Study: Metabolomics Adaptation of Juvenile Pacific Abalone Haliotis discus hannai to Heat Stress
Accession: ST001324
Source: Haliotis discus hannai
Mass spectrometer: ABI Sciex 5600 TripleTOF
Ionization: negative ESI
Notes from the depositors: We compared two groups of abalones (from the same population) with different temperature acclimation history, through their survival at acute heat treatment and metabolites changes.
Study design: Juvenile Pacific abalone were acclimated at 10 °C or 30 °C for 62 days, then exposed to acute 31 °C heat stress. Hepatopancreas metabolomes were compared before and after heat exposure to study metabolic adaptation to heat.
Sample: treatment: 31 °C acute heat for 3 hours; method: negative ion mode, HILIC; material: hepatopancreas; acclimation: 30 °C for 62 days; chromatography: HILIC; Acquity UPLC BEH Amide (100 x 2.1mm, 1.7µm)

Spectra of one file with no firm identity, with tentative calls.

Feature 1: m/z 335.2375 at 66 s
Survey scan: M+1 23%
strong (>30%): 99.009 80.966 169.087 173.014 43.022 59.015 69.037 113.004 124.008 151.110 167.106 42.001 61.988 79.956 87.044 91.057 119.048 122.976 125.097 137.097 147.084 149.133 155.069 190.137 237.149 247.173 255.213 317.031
Formula: undetermined. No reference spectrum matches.

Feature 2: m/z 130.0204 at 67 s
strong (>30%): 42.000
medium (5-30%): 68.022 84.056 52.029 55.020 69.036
Formula: undetermined. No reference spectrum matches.

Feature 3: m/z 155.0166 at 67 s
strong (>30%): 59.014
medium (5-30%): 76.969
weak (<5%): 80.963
Ranked ion formulas (unconfirmed): C7H7O2S- 0.86. The first would be C7H8O2S as [M-H]-. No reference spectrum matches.

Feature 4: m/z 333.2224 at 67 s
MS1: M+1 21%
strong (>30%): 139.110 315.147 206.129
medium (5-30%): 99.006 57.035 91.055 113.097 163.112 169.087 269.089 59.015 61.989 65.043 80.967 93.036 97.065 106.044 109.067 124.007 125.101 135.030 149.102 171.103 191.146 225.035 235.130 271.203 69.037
Formula: undetermined. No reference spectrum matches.

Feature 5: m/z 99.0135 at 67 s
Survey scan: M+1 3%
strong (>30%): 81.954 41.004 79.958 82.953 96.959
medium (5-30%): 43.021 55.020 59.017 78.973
Likely inorganic or metal-containing ion. A better scan would help confirm this. Estimated probability 0.78.

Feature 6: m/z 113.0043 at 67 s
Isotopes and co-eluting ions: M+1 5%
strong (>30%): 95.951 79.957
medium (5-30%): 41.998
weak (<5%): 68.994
Likely inorganic or metal-containing ion. Estimated probability 0.80.

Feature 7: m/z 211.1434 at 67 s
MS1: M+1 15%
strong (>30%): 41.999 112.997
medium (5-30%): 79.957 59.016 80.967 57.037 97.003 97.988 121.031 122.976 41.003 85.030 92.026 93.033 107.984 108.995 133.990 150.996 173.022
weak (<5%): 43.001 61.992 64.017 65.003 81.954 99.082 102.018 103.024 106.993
Formula: undetermined. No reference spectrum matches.

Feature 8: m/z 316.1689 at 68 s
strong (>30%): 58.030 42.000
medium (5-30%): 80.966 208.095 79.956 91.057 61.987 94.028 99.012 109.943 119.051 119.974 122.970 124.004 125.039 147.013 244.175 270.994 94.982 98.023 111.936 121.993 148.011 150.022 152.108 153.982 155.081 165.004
Ranked ion formulas (unconfirmed): C14H26N3O3S- 0.23. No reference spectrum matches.

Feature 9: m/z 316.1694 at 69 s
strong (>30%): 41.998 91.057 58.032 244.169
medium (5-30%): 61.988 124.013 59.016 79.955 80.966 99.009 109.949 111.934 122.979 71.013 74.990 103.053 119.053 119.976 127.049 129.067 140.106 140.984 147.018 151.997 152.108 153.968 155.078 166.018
Formula: undetermined. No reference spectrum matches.

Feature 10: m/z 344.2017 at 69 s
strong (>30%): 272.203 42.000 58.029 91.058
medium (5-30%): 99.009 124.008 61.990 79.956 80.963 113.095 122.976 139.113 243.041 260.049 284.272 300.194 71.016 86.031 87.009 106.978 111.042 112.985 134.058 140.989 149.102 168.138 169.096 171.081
Formula: undetermined. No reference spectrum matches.

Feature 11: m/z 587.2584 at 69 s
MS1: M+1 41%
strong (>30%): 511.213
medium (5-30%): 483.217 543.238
Ranked ion formulas (unconfirmed): C28H44O11P- 0.26. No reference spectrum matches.

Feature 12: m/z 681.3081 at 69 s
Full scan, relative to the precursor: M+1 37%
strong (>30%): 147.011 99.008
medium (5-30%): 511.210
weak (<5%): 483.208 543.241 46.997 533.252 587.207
Ranked ion formulas (unconfirmed): C42H44F3N2OS- 0.36. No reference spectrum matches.

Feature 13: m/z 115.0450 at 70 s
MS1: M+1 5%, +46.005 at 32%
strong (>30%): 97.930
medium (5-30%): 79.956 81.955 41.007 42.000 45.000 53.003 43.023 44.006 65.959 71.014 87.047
Formula: undetermined. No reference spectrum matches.

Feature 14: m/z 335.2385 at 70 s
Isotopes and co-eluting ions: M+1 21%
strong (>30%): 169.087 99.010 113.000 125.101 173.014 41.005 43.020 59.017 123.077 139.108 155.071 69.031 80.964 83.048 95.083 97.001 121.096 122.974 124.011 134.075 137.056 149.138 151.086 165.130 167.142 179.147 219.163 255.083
Formula: undetermined. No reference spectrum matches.

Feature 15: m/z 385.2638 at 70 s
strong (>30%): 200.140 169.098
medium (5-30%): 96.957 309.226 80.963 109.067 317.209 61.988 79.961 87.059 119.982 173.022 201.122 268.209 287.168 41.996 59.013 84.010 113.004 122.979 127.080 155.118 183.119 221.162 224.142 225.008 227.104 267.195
Formula: undetermined. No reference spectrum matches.
